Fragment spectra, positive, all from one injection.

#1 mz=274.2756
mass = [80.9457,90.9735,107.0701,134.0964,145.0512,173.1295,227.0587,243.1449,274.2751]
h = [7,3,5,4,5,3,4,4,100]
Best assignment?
Tentative composition C16H36NO2+. This scan alone may not settle the call. Observed at 9.1 min.

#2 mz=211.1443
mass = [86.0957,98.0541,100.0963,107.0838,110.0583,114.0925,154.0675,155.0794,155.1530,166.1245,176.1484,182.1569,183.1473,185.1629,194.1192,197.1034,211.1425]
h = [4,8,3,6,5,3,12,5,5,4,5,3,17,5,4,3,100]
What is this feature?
C11H19N2O2+; most likely C11H18N2O2 as [M+H]+. No structure assigned. Observed at 8.9 min.

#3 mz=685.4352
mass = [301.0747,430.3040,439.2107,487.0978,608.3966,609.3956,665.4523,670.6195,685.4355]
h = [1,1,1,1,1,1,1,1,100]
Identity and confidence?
Composition C42H63NaO4P+; not identified further. This ion alone may not settle the call. Observed at 9.5 min.

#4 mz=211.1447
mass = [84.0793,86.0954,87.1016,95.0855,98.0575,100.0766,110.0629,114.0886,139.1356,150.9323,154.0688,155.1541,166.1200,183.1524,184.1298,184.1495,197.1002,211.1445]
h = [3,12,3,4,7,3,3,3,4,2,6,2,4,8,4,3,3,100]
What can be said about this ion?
Tentatively Cyclo(proline-leucine), CC(C)CC1NC(=O)C2CCCN2C1=O or a related isomer (C11H18N2O2, [M+H]+). Observed at 8.3 min.

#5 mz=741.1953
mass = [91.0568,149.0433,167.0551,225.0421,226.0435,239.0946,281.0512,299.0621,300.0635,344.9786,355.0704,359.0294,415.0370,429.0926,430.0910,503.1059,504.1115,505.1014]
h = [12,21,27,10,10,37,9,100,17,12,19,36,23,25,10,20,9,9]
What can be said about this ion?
Likely siloxane background ion. Estimated probability 0.95. Observed at 8.4 min.

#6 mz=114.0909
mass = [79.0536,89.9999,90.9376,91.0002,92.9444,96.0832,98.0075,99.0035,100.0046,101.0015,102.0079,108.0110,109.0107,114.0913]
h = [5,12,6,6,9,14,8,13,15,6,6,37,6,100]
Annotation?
Composition C6H12NO+; not identified further. This scan alone may not settle the call. Observed at 8.3 min.

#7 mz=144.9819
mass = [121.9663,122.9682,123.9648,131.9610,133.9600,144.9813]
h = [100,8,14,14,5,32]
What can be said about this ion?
Likely inorganic or metal-containing ion. Estimated probability 0.80. Observed at 9.4 min.

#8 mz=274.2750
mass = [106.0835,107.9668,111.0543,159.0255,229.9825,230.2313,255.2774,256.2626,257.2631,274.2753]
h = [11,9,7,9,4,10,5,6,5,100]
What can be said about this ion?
Tentative composition C16H36NO2+. Observed at 8.6 min.

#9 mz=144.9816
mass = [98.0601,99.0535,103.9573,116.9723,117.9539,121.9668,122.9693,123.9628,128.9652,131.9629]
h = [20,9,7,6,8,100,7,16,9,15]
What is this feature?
Likely inorganic or metal-containing ion. Estimated probability 0.80. Observed at 8.3 min.

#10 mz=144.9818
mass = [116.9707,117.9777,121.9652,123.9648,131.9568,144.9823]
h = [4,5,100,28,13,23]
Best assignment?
Likely inorganic or metal-containing ion. Estimated probability 0.80. Observed at 8.9 min.

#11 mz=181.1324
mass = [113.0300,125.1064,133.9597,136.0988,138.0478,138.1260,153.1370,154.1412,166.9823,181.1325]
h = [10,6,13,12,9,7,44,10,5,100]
ion = ["","C7H13N2+","","C8H12N2+•","","","C9H17N2+","","","C10H17N2O+ (precursor)"]
Best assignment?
Composition C10H17N2O+; not identified further. This scan alone may not settle the call. Estimated probability 0.97. Observed at 9.2 min.
Possible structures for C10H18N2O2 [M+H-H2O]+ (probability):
  2-(3-cyanopropylamino)-4-methylpentanoic acid, CC(C)CC(NCCCC#N)C(=O)O (0.25)
  not listed (0.75)

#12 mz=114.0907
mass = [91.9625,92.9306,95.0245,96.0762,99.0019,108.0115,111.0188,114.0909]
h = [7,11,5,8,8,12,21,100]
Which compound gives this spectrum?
Tentative composition C6H12NO+. Observed at 8.6 min.

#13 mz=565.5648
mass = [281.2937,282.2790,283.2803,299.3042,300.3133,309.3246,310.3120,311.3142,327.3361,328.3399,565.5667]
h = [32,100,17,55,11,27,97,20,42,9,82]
ion = ["C18H37N2+","C18H36NO+","","C18H39N2O+","","C20H41N2+","","","C20H43N2O+","","C36H73N2O2+ (precursor)"]
Identity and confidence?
[M+H]+ of C36H72N2O2; probably N-[2-(hexadecanoylamino)ethyl]octadecanamide, CCCCCCCCCCCCCCCCCC(=O)NCCNC(=O)CCCCCCCCCCCCCCC or a near isomer. Likely class: Fatty Acyls. Estimated probability 0.73. Observed at 9.4 min.
Possible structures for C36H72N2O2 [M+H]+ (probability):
  N-[2-(hexadecanoylamino)ethyl]octadecanamide, CCCCCCCCCCCCCCCCCC(=O)NCCNC(=O)CCCCCCCCCCCCCCC (0.73)
  not listed (0.27)

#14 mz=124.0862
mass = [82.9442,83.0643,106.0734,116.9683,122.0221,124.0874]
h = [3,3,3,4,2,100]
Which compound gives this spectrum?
Composition C6H10N3+; not identified further. This scan alone may not settle the call. Observed at 9.2 min.

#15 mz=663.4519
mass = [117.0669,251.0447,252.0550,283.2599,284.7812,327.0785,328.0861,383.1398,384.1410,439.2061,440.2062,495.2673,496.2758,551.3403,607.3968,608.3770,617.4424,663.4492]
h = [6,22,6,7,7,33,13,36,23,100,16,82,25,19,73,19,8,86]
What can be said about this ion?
C42H64O4P+; most likely C42H63O4P as [M+H]+. No structure assigned. Observed at 9.6 min.

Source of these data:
Source given for the study: Homo sapiens
MS platform: maXis
Study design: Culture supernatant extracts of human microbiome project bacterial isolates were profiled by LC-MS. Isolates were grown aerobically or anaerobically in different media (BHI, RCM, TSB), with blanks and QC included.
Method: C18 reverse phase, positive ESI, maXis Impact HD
Strain: Bacteroides sp. 1 1 6
Extract: SPE, 100% methanol elution
Setting: anaerobic
Material: culture supernatant
Medium: reinforced clostridial medium
Data set: HMP cultures full set
